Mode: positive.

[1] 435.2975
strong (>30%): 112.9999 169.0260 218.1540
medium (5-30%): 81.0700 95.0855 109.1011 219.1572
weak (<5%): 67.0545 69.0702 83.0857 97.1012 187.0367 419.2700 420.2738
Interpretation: Possibly a dimer of the ion at 218.1540. Fragments with one fitting formula: 109.1011 C8H13+, 95.0855 C7H11+, 81.0700 C6H9+. Observed at 5.7 min.

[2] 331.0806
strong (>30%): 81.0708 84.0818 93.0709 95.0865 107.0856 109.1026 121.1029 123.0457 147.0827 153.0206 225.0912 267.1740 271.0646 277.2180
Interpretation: Fragments with one fitting formula: 107.0856 C8H11+, 95.0865 C7H11+, 81.0708 C6H9+. Observed at 3.2 min.

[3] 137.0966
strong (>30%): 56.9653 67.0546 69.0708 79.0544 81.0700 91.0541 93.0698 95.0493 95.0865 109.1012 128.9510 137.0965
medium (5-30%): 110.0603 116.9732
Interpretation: Ion formula C9H13O+; adduct and structure open. Observed at 3.0 min.

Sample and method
Organism or sample type: Mus musculus
Instrument: Q-Exactive
Preparation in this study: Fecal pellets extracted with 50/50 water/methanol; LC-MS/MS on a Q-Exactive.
Cage: 10
Setting: In chamber
Treatment: intermittent hypoxia (IHH)
Latitude and longitude as deposited: 32.84 N, 117.26 W
Material: feces
Time: collection 1
Extract: 50/50 water/methanol
Genotype: LDLR knockout
Dose: 4 weeks
Medium: high-fat diet
Title: Mouse Fecal Metabolites
